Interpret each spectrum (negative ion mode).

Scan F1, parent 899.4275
71.014 <87%>(C3H3O2-)  73.029 <30%>(C3H5O2-)  83.014 <12%>(C4H3O2-)
85.030 <39%>(C4H5O2-)  89.024 <26%>(C3H5O3-)  99.009 <9%>(C4H3O3-)
101.024 <60%>(C4H5O3-)  113.025 <36%>(C5H5O3-)  119.035 <9%>(C4H7O4-)
161.046 <29%>(C6H9O5-)  489.361 <23%>(C30H49O5-)  633.400 <18%>
651.410 <13%>  677.354 <25%>(C36H53O12-)  693.421 <67%>
694.427 <11%>  839.406 <100%>  840.411 <21%>
Result: Composition C44H67O19-; not identified further. Confidence 0.99. CE 27.5.

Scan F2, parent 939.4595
71.014 <46%>(C3H3O2-)  73.029 <16%>(C3H5O2-)  83.014 <14%>(C4H3O2-)
85.029 <30%>(C4H5O2-)  88.988 <10%>(C2HO4-)  95.014 <8%>(C5H3O2-)
97.029 <8%>(C5H5O2-)  99.009 <9%>(C4H3O3-)  101.024 <30%>(C4H5O3-)
113.024 <29%>(C5H5O3-)  125.024 <17%>(C6H5O3-)  143.035 <7%>(C6H7O4-)
161.045 <8%>(C6H9O5-)  749.447 <22%>  791.459 <38%>(C43H67O13-)
809.469 <100%>(C43H69O14-)  810.473 <16%>  851.481 <23%>(C45H71O15-)
Result: Tentative composition C47H71O19-. Confidence 0.78. CE 27.5.

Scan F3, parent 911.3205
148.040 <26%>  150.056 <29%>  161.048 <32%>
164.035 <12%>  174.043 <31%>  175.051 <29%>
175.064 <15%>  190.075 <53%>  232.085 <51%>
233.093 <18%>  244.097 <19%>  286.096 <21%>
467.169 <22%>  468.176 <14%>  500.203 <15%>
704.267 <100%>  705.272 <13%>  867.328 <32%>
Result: By mass alone: 148.040 C8H6NO2-. CE 27.5.

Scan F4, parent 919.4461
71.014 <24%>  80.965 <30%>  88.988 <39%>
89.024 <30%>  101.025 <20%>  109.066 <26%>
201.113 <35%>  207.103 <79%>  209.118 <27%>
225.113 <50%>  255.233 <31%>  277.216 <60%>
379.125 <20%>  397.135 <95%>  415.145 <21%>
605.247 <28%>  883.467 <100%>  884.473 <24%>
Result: By mass alone: 109.066 C7H9O-, 101.025 C4H5O3-, 89.024 C3H5O3-, 71.014 C3H3O2-. Often a marker: 89.024 (lactate); isomers are possible. CE 27.5.

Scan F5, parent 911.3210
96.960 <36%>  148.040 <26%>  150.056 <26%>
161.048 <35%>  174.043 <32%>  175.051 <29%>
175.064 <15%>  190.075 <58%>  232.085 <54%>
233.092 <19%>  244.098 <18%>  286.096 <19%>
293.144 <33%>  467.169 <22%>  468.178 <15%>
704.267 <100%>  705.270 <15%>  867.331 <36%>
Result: By mass alone: 150.056 C8H8NO2-, 148.040 C8H6NO2-. CE 27.5.

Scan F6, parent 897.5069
71.014 <100%>(C3H3O2-)  85.030 <7%>(C4H5O2-)  89.024 <22%>(C3H5O3-)
101.024 <20%>(C4H5O3-)  109.066 <9%>(C7H9O-)  113.024 <11%>(C5H5O3-)
125.025 <9%>(C6H5O3-)  171.103 <69%>(C9H15O3-)  199.098 <13%>(C10H15O4-)
201.113 <24%>(C10H17O4-)  207.103 <23%>(C12H15O3-)  225.113 <19%>(C12H17O4-)
255.233 <59%>(C16H31O2-)  379.124 <8%>(C15H23O11-)  397.135 <32%>
415.146 <9%>(C15H27O13-)  861.484 <10%>  897.507 <18%>(C43H77O19- precursor)
Result: Likely formula C43H78O19 ([M-H]-, ion C43H77O19-). Confidence 0.80. CE 27.5.

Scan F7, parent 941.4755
71.014 <68%>(C3H3O2-)  73.029 <26%>(C3H5O2-)  83.014 <17%>(C4H3O2-)
85.030 <35%>(C4H5O2-)  89.024 <9%>(C3H5O3-)  95.014 <10%>(C5H3O2-)
97.030 <9%>(C5H5O2-)  99.009 <14%>(C4H3O3-)  101.024 <46%>(C4H5O3-)
113.025 <35%>(C5H5O3-)  125.025 <17%>(C6H5O3-)  143.035 <11%>(C6H7O4-)
161.046 <11%>(C6H9O5-)  751.464 <26%>(C41H67O12-)  793.473 <32%>
811.485 <100%>(C43H71O14-)  812.487 <18%>  853.495 <52%>(C45H73O15-)
Result: Likely formula C47H74O19 ([M-H]-, ion C47H73O19-). Confidence 0.78. CE 27.5.

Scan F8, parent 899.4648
71.014 <23%>(C3H3O2-)  73.029 <4%>  85.029 <8%>(C4H5O2-)
87.009 <3%>  89.024 <19%>(C3H5O3-)  101.024 <19%>(C4H5O3-)
113.024 <18%>(C5H5O3-)  119.035 <9%>(C4H7O4-)  131.035 <4%>(C5H7O4-)
143.035 <4%>  161.045 <13%>(C6H9O5-)  179.056 <30%>(C6H11O6-)
221.066 <16%>(C8H13O7-)  263.077 <22%>(C10H15O8-)  489.358 <100%>(C30H49O5-)
490.362 <13%>  531.368 <5%>  855.470 <3%>
Result: Likely formula C45H72O18 ([M-H]-, ion C45H71O18-). Confidence 0.88. CE 27.5.

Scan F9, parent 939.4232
71.014 <18%>(C3H3O2-)  73.029 <18%>(C3H5O2-)  83.014 <7%>(C4H3O2-)
85.029 <5%>(C4H5O2-)  88.988 <5%>(C2HO4-)  101.024 <23%>(C4H5O3-)
113.024 <10%>(C5H5O3-)  131.035 <5%>(C5H7O4-)  149.046 <7%>(C5H9O5-)
161.045 <14%>(C6H9O5-)  203.056 <9%>(C8H11O6-)  221.066 <21%>(C8H13O7-)
263.077 <16%>(C10H15O8-)  305.088 <19%>(C12H17O9-)  443.316 <100%>
444.320 <10%>  485.327 <21%>  689.391 <22%>(C38H57O11-)
Result: Tentative composition C46H67O20-. Confidence 0.63. CE 27.5.

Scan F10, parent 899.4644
71.014 <22%>(C3H3O2-)  73.029 <5%>(C3H5O2-)  85.029 <8%>(C4H5O2-)
87.009 <3%>  89.024 <18%>(C3H5O3-)  101.024 <17%>(C4H5O3-)
113.024 <15%>(C5H5O3-)  119.035 <9%>(C4H7O4-)  131.035 <4%>(C5H7O4-)
143.035 <4%>  161.046 <12%>(C6H9O5-)  179.056 <29%>(C6H11O6-)
221.066 <14%>(C8H13O7-)  263.077 <21%>  489.358 <100%>(C30H49O5-)
490.362 <14%>  531.369 <5%>(C32H51O6-)  855.468 <3%>
Result: Likely formula C45H72O18 ([M-H]-, ion C45H71O18-). Confidence 0.88. CE 27.5.

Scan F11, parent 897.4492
71.014 <23%>(C3H3O2-)  73.030 <4%>(C3H5O2-)  85.030 <9%>(C4H5O2-)
89.024 <18%>(C3H5O3-)  101.024 <15%>(C4H5O3-)  113.025 <19%>(C5H5O3-)
119.035 <8%>(C4H7O4-)  131.035 <5%>(C5H7O4-)  143.035 <5%>(C6H7O4-)
161.046 <13%>(C6H9O5-)  179.056 <34%>(C6H11O6-)  221.067 <17%>(C8H13O7-)
263.077 <25%>(C10H15O8-)  469.333 <5%>(C30H45O4-)  487.343 <100%>(C30H47O5-)
488.346 <13%>  529.353 <17%>  691.406 <17%>(C38H59O11-)
Result: Likely formula C45H70O18 ([M-H]-, ion C45H69O18-). Confidence 0.86. CE 27.5.

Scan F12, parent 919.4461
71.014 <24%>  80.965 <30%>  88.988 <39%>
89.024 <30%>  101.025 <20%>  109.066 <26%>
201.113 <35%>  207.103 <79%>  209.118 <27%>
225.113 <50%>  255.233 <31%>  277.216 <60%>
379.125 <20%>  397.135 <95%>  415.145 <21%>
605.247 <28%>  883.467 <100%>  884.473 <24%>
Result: By mass alone: 109.066 C7H9O-, 101.025 C4H5O3-, 89.024 C3H5O3-, 71.014 C3H3O2-. Often a marker: 89.024 (lactate); isomers are possible. CE 27.5.

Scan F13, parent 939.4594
71.014 <69%>(C3H3O2-)  73.029 <25%>(C3H5O2-)  83.014 <17%>(C4H3O2-)
85.029 <44%>(C4H5O2-)  88.988 <15%>(C2HO4-)  97.030 <11%>(C5H5O2-)
99.009 <12%>(C4H3O3-)  101.024 <46%>(C4H5O3-)  113.025 <38%>(C5H5O3-)
125.025 <14%>(C6H5O3-)  161.045 <12%>(C6H9O5-)  443.315 <16%>
749.447 <18%>  791.460 <21%>(C43H67O13-)  809.469 <94%>(C43H69O14-)
810.474 <15%>  851.480 <100%>(C45H71O15-)  852.482 <15%>
Result: Tentative composition C47H71O19-. Confidence 0.78. CE 27.5.

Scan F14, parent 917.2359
151.004 <12%>  161.024 <5%>(C9H5O3-)  178.999 <6%>
227.035 <6%>(C13H7O4-)  243.030 <9%>(C13H7O5-)  255.030 <16%>
271.025 <82%>  272.028 <6%>  299.020 <100%>
300.027 <73%>  301.034 <19%>  446.085 <23%>(C21H18O11-•)
609.146 <20%>(C27H29O16-)  755.204 <46%>(C33H39O20-)  756.209 <7%>
771.180 <32%>(C36H35O19-)  772.187 <5%>  917.236 <24%>(C42H45O23- precursor)
Result: Likely formula C42H46O23 ([M-H]-, ion C42H45O23-). Class: Flavonoids. Confidence 0.93. CE 27.5.
Possible structures for C42H46O23 [M-H]- (probability): CC1OC(OCC2OC(Oc3c(-c4ccc(O)c(O)c4)oc4cc(O)cc(O)c4c3=O)C(OC3OC(COC(=O)C=Cc4ccc(O)cc4)C(O)C(O)C3O)C(O)C2O)C(O)C(O)C1O (0.10) | CC1OC(OCC2OC(Oc3c(-c4ccc(O)c(O)c4)oc4cc(O)cc(O)c4c3=O)C(OC(=O)C=Cc3ccc(O)cc3)C(OC3OC(CO)C(O)C(O)C3O)C2O)C(O)C(O)C1O (0.06) | other (0.84)

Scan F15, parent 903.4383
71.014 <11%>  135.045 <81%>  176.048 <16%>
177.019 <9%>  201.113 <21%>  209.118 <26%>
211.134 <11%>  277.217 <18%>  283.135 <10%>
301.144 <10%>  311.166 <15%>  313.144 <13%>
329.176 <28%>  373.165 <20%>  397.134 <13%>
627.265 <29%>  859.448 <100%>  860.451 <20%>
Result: By mass alone: 71.014 C3H3O2-. CE 27.5.

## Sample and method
Species named by the depositors: Adiantum capillus-veneris
Mass spectrometer: Q Exactive
Dataset: Reference metabolome of Adiantum capillus-veneris, several tissues, redundant spectra removed
